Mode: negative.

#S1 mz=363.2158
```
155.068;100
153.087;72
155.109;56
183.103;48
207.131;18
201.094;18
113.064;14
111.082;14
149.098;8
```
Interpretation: Tentative composition C21H31O5-. This scan alone may not settle the call. Some main peaks are unassigned, so the spectrum may be mixed. The spectrum may be mixed. Eluted at 1.4 min. Collision energy 30.

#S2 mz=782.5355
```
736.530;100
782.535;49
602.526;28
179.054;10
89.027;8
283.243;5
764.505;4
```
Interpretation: Mass differences fit CH2O2 to 736.530. Tentative composition C43H76NO11-. Another ion of the same compound would help confirm this. The spectrum may be mixed. Eluted at 1.4 min. Collision energy 30.

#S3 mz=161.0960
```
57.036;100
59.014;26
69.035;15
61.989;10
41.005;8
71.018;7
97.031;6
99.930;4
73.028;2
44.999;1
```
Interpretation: Fragments with one fitting formula: 69.035 C4H5O-. The spectrum may be mixed. Eluted at 1.4 min. Collision energy 30.

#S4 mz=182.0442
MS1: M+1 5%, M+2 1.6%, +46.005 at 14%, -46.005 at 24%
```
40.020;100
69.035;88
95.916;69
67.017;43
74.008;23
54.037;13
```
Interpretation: Tentative composition C8H8NO4-. Another ion of the same compound would help confirm this. Eluted at 1.4 min. Collision energy 30.

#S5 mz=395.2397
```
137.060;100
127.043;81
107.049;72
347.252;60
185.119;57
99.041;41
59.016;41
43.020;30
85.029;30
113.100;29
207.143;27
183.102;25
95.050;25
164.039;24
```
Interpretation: Fragments with one fitting formula: 95.050 C6H7O-, 85.029 C4H5O2-. The spectrum may be mixed. Eluted at 1.4 min. Collision energy 30.

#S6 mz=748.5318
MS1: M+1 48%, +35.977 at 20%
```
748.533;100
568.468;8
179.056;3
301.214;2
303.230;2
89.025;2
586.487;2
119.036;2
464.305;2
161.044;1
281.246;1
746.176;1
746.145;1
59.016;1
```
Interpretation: Mass differences fit C6H12O6 to 568.468. Fragments with one fitting formula: 89.025 C3H5O3-. Often a marker: 89.025 (lactate); isomers are possible. Eluted at 1.4 min. Collision energy 30.

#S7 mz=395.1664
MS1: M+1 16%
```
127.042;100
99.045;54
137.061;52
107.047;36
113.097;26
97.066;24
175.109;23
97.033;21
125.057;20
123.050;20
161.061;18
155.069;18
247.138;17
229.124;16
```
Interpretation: Fragments with one fitting formula: 137.061 C8H9O2-, 113.097 C7H13O-, 99.045 C5H7O2-. Eluted at 1.4 min. Collision energy 30.

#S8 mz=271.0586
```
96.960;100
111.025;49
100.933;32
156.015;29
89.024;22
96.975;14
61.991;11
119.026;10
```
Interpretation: Reads as inorganic or metal-containing ion. This scan alone may not settle the call. The spectrum may be mixed. Eluted at 1.4 min. Collision energy 30.

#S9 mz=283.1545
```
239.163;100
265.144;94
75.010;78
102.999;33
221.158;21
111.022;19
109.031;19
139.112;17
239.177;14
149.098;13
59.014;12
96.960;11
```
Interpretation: Mass differences fit H2O to 265.144. Tentative composition C15H23O5-. This scan alone may not settle the call. The spectrum may be mixed. Eluted at 1.4 min. Collision energy 30.

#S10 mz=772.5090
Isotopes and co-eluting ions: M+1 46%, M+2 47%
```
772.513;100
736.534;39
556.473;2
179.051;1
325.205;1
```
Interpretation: Mass differences fit HCl to 736.534. Probably HexCer 36:4;O3, C42H75NO9, as [M+Cl]-. Another ion of the same compound would help confirm this. Eluted at 1.5 min. Collision energy 30.

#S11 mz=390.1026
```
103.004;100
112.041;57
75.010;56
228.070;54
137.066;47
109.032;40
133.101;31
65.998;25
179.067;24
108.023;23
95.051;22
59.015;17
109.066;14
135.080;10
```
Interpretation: Fragments with one fitting formula: 112.041 C5H6NO2-, 103.004 C3H3O4-, 59.015 C2H3O2-. The spectrum may be mixed. Eluted at 1.5 min. Collision energy 30.

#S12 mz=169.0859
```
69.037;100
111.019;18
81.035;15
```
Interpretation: The ion is C9H13O3-. This scan alone may not settle the call. Some main peaks are unassigned, so the spectrum may be mixed. The spectrum may be mixed. Eluted at 1.5 min. Collision energy 30.

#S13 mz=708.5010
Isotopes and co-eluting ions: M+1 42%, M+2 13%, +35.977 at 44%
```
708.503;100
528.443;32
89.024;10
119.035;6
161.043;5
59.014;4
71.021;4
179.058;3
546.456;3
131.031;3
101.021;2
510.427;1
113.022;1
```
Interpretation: Fragments with one fitting formula: 89.024 C3H5O3-, 59.014 C2H3O2-. Often a marker: 89.024 (lactate); isomers are possible. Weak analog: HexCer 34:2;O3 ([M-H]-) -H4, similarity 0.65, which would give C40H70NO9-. Eluted at 1.5 min. Collision energy 30.

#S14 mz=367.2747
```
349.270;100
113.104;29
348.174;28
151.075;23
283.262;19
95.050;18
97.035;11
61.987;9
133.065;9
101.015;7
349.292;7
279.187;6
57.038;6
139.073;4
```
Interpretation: Tentative composition C22H37O4-. What was isolated is the M+2 isotope of that ion. The spectrum may be mixed. Eluted at 1.5 min. Collision energy 30.

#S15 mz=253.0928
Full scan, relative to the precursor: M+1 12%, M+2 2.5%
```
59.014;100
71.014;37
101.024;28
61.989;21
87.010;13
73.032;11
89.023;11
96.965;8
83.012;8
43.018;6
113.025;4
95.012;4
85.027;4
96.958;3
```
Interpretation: Tentative composition C9H17O8-. Eluted at 1.5 min. Collision energy 30.

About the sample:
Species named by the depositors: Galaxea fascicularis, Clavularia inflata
Mass spectrometer: ABI Sciex 6600 TripleTOF
Treatment: heat stress (33 °C)
Method: HILIC, negative mode
Material: whole coral holobiont
Time: 72 h
Run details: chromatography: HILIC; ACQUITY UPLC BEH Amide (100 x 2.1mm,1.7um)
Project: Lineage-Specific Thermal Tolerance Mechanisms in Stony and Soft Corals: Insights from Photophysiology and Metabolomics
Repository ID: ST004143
